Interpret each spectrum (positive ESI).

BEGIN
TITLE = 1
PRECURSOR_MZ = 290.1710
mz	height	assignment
70.0659	1.00	C4H8N+
72.0815	0.07	C4H10N+
74.0607	0.31	C3H8NO+
82.0657	0.08	C5H8N+
84.0449	0.07	C4H6NO+
86.0606	0.10	C4H8NO+
86.0970	0.35	C5H12N+
88.0399	0.15	C3H6NO2+
96.0449	0.05	C5H6NO+ loss of C7H18N2O4
112.0761	0.64	C6H10NO+ loss of C6H14N2O4
113.0713	0.05	C5H9N2O+ loss of C7H15NO4
114.0554	0.20	C5H8NO2+ loss of C7H16N2O3
116.0709	0.42	C5H10NO2+ loss of C7H14N2O3
120.0809	0.06	C8H10N+ loss of C4H14N2O5
128.0709	0.10	C6H10NO2+ loss of C6H14N2O3
131.0816	0.15	C5H11N2O2+ loss of C7H13NO3
132.1021	0.19	C6H14NO2+ loss of C6H10N2O3
136.0756	0.08	C8H10NO+ loss of C4H14N2O4
138.0551	0.12	C7H8NO2+ loss of C5H16N2O3
143.1179	0.17	C7H15N2O+ loss of C5H9NO4
159.0766	0.22	C6H11N2O3+ loss of C6H13NO2
175.1193	0.04
187.1443	0.04
189.1235	0.15	C8H17N2O3+ loss of C4H7NO2
203.1026	0.27	C8H15N2O4+ loss of C4H9NO
217.1175	0.05
227.1031	0.09	C10H15N2O4+ loss of C2H9NO
245.1134	0.18	C10H17N2O5+ loss of C2H7N
END
Ion formula probably C12H24N3O5+. Estimated probability 0.71. Eluted at 380 s.

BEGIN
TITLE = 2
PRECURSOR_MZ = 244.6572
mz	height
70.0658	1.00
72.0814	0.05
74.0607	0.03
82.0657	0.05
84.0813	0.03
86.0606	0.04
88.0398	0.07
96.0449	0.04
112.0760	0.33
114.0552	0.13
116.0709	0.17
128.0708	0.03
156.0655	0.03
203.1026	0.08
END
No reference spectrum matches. Formula: undetermined. Eluted at 374 s.

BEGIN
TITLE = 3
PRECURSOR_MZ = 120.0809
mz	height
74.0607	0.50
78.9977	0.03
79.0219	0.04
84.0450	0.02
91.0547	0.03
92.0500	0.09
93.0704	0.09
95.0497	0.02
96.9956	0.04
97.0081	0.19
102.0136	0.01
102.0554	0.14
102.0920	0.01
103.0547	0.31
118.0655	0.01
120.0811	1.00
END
Ion formula C8H10N+; adduct and structure open. May be an in-source fragment. Eluted at 373 s.

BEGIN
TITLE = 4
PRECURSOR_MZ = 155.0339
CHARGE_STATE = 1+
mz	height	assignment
70.0659	0.09
71.0498	0.85	C4H7O+ loss of C3O3
72.9379	0.11
81.0341	1.00	C5H5O+ loss of C2H2O3
81.0705	0.08
83.0134	0.10	C4H3O2+ loss of C3H4O2
83.0497	0.04	C5H7O+ loss of C2O3
85.0292	0.04
90.9482	0.07
95.0496	0.06
98.9848	0.04
99.0445	0.59	C5H7O2+ loss of C2O2
108.9586	0.05
109.0288	0.52	C6H5O2+ loss of CH2O2
109.0653	0.07
109.1015	0.04
110.0606	0.03
111.0080	0.03
113.9639	0.10
127.0392	0.25	C6H7O3+ loss of CO
127.0867	0.06
131.9507	0.04
131.9745	0.08
137.0233	0.06	C7H5O3+ loss of H2O
137.0598	0.08
137.0711	0.08
149.9615	0.05
155.0344	0.27	C7H7O4+ precursor
END
[M+H]+ of C7H6O4; probably patulin, O=C1C=C2C(=CCOC2O)O1 or a near isomer. Estimated probability 0.74. Eluted at 369 s.
Ranked candidates for C7H6O4 [M+H]+: patulin, O=C1C=C2C(=CCOC2O)O1 (0.49); neopatulin, O=C1C=C2COC(O)C=C2O1 (0.06); something else (0.45)

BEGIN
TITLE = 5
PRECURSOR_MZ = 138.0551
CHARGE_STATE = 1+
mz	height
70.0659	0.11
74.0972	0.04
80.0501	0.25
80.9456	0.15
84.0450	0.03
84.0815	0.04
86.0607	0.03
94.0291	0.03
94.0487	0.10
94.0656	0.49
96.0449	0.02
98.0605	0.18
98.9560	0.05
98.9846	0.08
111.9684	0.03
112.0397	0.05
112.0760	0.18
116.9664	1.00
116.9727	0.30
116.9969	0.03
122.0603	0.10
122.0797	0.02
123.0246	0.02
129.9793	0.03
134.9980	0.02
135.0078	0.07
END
Ion formula C7H8NO2+; adduct and structure open. Much of the strong signal is not assigned to this ion. Eluted at 370 s.

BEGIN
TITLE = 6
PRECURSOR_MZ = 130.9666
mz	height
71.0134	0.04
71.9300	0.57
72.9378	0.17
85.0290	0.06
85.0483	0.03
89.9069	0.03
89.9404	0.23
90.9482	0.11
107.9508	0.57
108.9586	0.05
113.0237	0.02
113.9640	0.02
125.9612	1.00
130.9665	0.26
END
Likely inorganic or metal-containing ion. Estimated probability 0.80. Eluted at 372 s.

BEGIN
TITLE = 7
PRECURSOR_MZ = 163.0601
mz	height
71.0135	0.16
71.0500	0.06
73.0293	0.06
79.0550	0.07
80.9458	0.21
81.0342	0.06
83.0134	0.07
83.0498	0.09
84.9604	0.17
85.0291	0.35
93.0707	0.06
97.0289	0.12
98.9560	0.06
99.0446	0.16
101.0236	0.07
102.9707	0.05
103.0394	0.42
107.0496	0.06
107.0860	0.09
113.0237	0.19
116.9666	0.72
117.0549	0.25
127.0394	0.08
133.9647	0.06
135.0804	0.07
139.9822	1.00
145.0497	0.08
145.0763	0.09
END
Ion formula C6H11O5+; adduct and structure open. Eluted at 378 s.

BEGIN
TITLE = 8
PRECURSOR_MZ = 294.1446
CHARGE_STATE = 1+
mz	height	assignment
70.0659	0.03
72.0815	0.02
83.0610	0.37	C4H7N2+
84.0450	0.33	C4H6NO+
84.0814	0.07	C5H10N+
86.0969	0.02
101.0713	0.05	C4H9N2O+ loss of C10H11NO3
120.0811	1.00	C8H10N+ loss of C6H10N2O4
129.0655	0.02
129.1021	0.03
130.0863	0.02
147.1129	0.02
166.0863	0.30	C9H12NO2+ loss of C5H8N2O2
186.0911	0.05	C12H12NO+ loss of C2H8N2O3
191.1178	0.15	C11H15N2O+ loss of C3H5NO3
197.0526	0.03
219.1130	0.03
223.1072	0.02
230.1291	0.05	C13H16N3O+ loss of CH2O2 + H2O
231.1128	0.21	C13H15N2O2+ loss of CH5NO2
276.1342	0.50	C14H18N3O3+ loss of H2O
277.1183	0.19	C14H17N2O4+ loss of NH3
294.1440	0.04	C14H20N3O4+ precursor
END
[M+H]+ of C14H19N3O4; a weak lead is Gln-Phe, NC(=O)CCC(N)C(=O)NC(Cc1ccccc1)C(=O)O or something close to it. Estimated probability 0.69. Eluted at 365 s.
Ranked candidates for C14H19N3O4 [M+H]+: Gln-Phe, NC(=O)CCC(N)C(=O)NC(Cc1ccccc1)C(=O)O (0.69); something else (0.31)

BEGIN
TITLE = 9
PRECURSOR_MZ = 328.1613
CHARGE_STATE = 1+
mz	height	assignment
70.0660	0.03
96.0561	0.23	C4H6N3+
110.0716	0.05	C5H8N3+
122.0715	0.32	C6H8N3+
139.0979	0.21	C6H11N4+ loss of C7H11NO5
140.0818	0.04
165.0771	0.06	C7H9N4O+ loss of C6H13NO4
167.0926	0.05
168.0772	0.05	C7H10N3O2+ loss of C6H12N2O3
185.1036	0.20	C7H13N4O2+ loss of C6H9NO3
193.0730	0.04
211.0827	1.00	C8H11N4O3+ loss of C5H11NO2
328.1570	0.10
END
Likely formula C13H21N5O5 ([M+H]+, ion C13H22N5O5+). Estimated probability 0.76. Eluted at 370 s.
Ranked candidates for C13H21N5O5 [M+H]+: CC(C)C(NC(=O)NC(CCc1cnc(N)[nH]1)C(=O)O)C(=O)O (in silico) (0.16); something else (0.84)

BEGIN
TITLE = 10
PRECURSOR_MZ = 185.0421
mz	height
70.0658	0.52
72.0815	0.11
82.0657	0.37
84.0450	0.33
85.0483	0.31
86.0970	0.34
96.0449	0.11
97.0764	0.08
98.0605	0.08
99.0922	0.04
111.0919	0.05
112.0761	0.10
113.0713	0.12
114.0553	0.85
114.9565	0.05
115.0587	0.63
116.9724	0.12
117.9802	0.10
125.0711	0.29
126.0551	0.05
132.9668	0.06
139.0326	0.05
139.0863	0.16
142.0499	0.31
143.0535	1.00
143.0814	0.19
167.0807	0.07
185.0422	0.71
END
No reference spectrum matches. Formula: undetermined. Eluted at 372 s.

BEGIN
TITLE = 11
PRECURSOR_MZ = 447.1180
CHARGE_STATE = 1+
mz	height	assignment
97.0765	0.41	C5H9N2+
98.0604	0.07	C5H8NO+
104.0168	0.03
107.0607	0.02
112.0219	0.03
114.0374	0.04
137.0709	0.04	C7H9N2O+
138.0788	0.05
139.0325	0.03
139.0866	0.04
143.0815	1.00	C6H11N2O2+
144.0655	0.05	C6H10NO3+
151.0324	0.07	C7H7N2S+
167.0815	0.03
169.0430	0.04
171.0585	0.07	C7H11N2OS+
177.0481	0.02
185.0920	0.05	C8H13N2O3+
197.0379	0.28	C8H9N2O2S+
215.0484	0.13	C8H11N2O3S+
218.0746	0.03
220.0900	0.02
226.0167	0.03
244.0273	0.03
264.0799	0.21	C12H14N3O2S+ loss of C4H9NO7
266.0956	0.04
292.0746	0.03
310.0853	0.09	C13H16N3O4S+ loss of C3H7NO5
END
[M+H]+ of C16H22N4O9S; best candidate, uncertain: Cephamycin C, COC1(NC(=O)CCCC(N)C(=O)O)C(=O)N2C(C(=O)O)=C(COC(N)=O)CSC21. Estimated probability 0.69. Eluted at 368 s.
Ranked candidates for C16H22N4O9S [M+H]+: Cephamycin C, COC1(NC(=O)CCCC(N)C(=O)O)C(=O)N2C(C(=O)O)=C(COC(N)=O)CSC21 (0.69); something else (0.31)

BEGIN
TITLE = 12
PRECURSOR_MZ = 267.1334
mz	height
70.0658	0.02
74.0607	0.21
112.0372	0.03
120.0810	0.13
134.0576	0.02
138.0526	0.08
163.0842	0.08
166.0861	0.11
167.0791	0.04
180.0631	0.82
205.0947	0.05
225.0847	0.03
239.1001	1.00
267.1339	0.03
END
Ion formula C13H19N2O4+; adduct and structure open. Much of the strong signal is not assigned to this ion. Eluted at 379 s.

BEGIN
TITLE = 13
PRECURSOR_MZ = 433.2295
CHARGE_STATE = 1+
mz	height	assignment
70.0658	0.13	C4H8N+
72.0815	0.03
74.0607	0.22	C3H8NO+
84.0450	0.08	C4H6NO+
84.0813	0.06	C5H10N+
86.0970	1.00	C5H12N+
98.0606	0.05	C5H8NO+
112.0758	0.06	C6H10NO+
114.0554	0.04	C5H8NO2+
116.0711	0.06	C5H10NO2+
120.0656	0.04	C4H10NO3+
129.1022	0.05	C6H13N2O+
130.0503	0.03
130.0865	0.28	C6H12NO2+
141.0659	0.09	C6H9N2O2+
143.0818	0.04	C6H11N2O2+
157.0977	0.08	C7H13N2O2+
159.0763	0.04
175.1073	0.13	C7H15N2O3+
185.0921	0.30	C8H13N2O3+
187.1446	0.11	C9H19N2O2+
203.1033	0.17	C8H15N2O4+
215.1397	0.14	C10H19N2O3+
233.1492	0.26	C10H21N2O4+
247.1116	0.04
298.1755	0.25
316.1858	0.05
417.2330	0.06
END
Ion formula probably C18H33N4O8+. Estimated probability 0.63. Eluted at 379 s.

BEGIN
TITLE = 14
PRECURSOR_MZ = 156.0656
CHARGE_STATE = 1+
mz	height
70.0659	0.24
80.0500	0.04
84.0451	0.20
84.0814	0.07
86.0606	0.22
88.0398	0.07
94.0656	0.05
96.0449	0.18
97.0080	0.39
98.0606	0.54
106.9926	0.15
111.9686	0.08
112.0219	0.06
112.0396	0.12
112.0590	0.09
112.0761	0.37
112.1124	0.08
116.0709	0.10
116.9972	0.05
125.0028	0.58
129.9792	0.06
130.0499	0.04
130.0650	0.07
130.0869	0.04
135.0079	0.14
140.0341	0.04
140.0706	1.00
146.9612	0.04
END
Ion formula C7H10NO3+; adduct and structure open. Eluted at 379 s.

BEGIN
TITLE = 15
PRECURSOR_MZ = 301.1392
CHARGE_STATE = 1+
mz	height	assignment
70.0658	0.31	C4H8N+
72.0814	0.11	C4H10N+
74.0605	0.03
79.0545	0.03
80.0501	0.35	C5H6N+
81.0705	0.33	C6H9+
82.0657	0.05	C5H8N+
84.0448	0.08	C4H6NO+
84.0813	0.12	C5H10N+
86.0970	0.17	C5H12N+
87.1003	0.03
96.0810	0.05	C6H10N+
101.0717	0.03
110.0715	0.04
116.0711	0.05	C5H10NO2+ loss of C8H11NO4
124.0759	0.99	C7H10NO+ loss of C6H11NO5
127.0867	0.05	C6H11N2O+ loss of C7H10O5
129.1024	0.07	C6H13N2O+ loss of C7H8O5
130.0864	0.04	C6H12NO2+ loss of C7H9NO4
142.0863	0.57	C7H12NO2+ loss of C6H9NO4
147.1127	0.03
150.0777	0.05
151.0809	0.06
175.1189	0.03
188.1107	0.02
204.0870	0.05	C8H14NO5+ loss of C5H7NO
229.0016	0.02
301.1395	1.00	C13H21N2O6+ precursor
END
Likely formula C13H20N2O6 ([M+H]+, ion C13H21N2O6+). Estimated probability 0.86. Eluted at 368 s.

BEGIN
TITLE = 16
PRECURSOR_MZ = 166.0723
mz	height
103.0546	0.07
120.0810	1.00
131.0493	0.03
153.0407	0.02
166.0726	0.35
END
Ion formula probably C6H8N5O+. Much of the strong signal is not assigned to this ion. Eluted at 363 s.

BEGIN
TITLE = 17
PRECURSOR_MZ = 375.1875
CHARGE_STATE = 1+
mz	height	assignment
70.0659	0.13	C4H8N+
72.0814	0.10	C4H10N+
83.0610	0.32	C4H7N2+
84.0450	0.45	C4H6NO+
84.0813	0.15	C5H10N+
86.0970	1.00	C5H12N+
88.0399	0.11	C3H6NO2+
101.0715	0.14	C4H9N2O+
102.0555	0.09	C4H8NO2+
129.1025	0.09	C6H13N2O+
130.0500	0.05	C5H8NO3+
130.0863	0.08	C6H12NO2+
132.1020	0.47	C6H14NO2+
143.1179	0.08	C7H15N2O+
147.0764	0.05	C5H11N2O3+
147.1126	0.11	C6H15N2O2+
154.0976	0.15	C7H12N3O+
181.0608	0.23	C8H9N2O3+ loss of C7H18N2O4
198.0873	0.18	C8H12N3O3+ loss of C7H15NO4
199.0716	0.05	C8H11N2O4+ loss of C7H16N2O3
201.1236	0.14	C9H17N2O3+ loss of C6H10N2O4
205.0815	0.05	C7H13N2O5+ loss of C8H14N2O2
226.0824	0.21	C9H12N3O4+ loss of C6H15NO3
227.0661	0.11	C9H11N2O5+ loss of C6H16N2O2
244.0925	0.21	C9H14N3O5+ loss of C6H13NO2
247.1078	0.07	C13H15N2O3+ loss of C2H12N2O4
294.1447	0.07	C14H20N3O4+ loss of CH7NO3
357.1767	0.37	C15H25N4O6+ loss of H2O
END
[M+H]+ of C15H26N4O7; a weak lead is Gln-Asp-Ile, CCC(C)C(NC(=O)C(CC(=O)O)NC(=O)C(N)CCC(N)=O)C(=O)O or something close to it. Class: Carboxylic acids and derivatives. Estimated probability 0.50. Eluted at 374 s.

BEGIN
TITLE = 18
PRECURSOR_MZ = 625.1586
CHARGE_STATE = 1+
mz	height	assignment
155.0315	0.20	C5H8NaO4+
173.0421	0.04	C5H10NaO5+
229.0319	0.03
287.0736	0.77	C10H16NaO8+
305.0842	0.11	C10H18NaO9+
361.1106	0.03
419.1159	0.88	C15H24NaO12+
437.1265	0.14	C15H26NaO13+ loss of C7H8O6
493.1172	0.02
625.1586	1.00	C22H34NaO19+ precursor
END
[M+Na]+ of C22H34O19; a weak lead is Ribocitrin, O=C(O)CCC(CC(=O)O)(OC1OC(CO)C(OC2OC(CO)C(O)C2OC2OC(CO)C(O)C2O)C1O)C(=O)O or something close to it. Class: Organooxygen compounds. Estimated probability 0.51. Eluted at 375 s.
Ranked candidates for C22H34O19 [M+Na]+: Ribocitrin, O=C(O)CCC(CC(=O)O)(OC1OC(CO)C(OC2OC(CO)C(O)C2OC2OC(CO)C(O)C2O)C1O)C(=O)O (0.46); O=C(O)CCC(CC(=O)O)(OC1OC(CO)C(OC2OC(CO)C(O)C2O)C1OC1OC(CO)C(O)C1O)C(=O)O (0.18); something else (0.36)

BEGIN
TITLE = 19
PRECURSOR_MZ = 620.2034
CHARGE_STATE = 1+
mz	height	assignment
71.0134	0.03
73.0291	0.14	C3H5O2+
81.0341	0.04
85.0290	0.18	C4H5O2+
87.0446	0.04	C4H7O2+
97.0289	1.00	C5H5O2+
99.0445	0.07	C5H7O2+
103.0393	0.03
109.0288	0.07	C6H5O2+
111.0445	0.02
115.0393	0.66	C5H7O3+
127.0391	0.03
133.0496	0.66	C5H9O4+
139.0391	0.03
143.0340	0.16	C6H7O4+
145.0496	0.19	C6H9O4+
157.0494	0.09	C7H9O4+
161.0448	0.07	C6H9O5+
169.0494	0.10	C8H9O4+
171.0288	0.54	C7H7O5+
187.0601	0.17	C8H11O5+
189.0394	0.68	C7H9O6+
207.0500	0.18	C7H11O7+
211.0601	0.12	C10H11O5+
229.0708	0.11	C10H13O6+
247.0811	0.23	C10H15O7+
265.0917	0.56	C10H17O8+
447.3474	0.03
END
Likely formula C22H34O19 ([M+NH4]+, ion C22H38NO19+). Class: Organooxygen compounds. Estimated probability 0.85. Eluted at 376 s.
Ranked candidates for C22H34O19 [M+NH4]+: Ribocitrin, O=C(O)CCC(CC(=O)O)(OC1OC(CO)C(OC2OC(CO)C(O)C2OC2OC(CO)C(O)C2O)C1O)C(=O)O (0.43); O=C(O)CCC(CC(=O)O)(OC1OC(CO)C(OC2OC(CO)C(O)C2O)C1OC1OC(CO)C(O)C1O)C(=O)O (0.11); something else (0.46)

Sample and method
Sample origin: Streptomyces clavuligerus
Strain: ATCC 27064
Project: Streptomyces clavuligerus Lab
MassIVE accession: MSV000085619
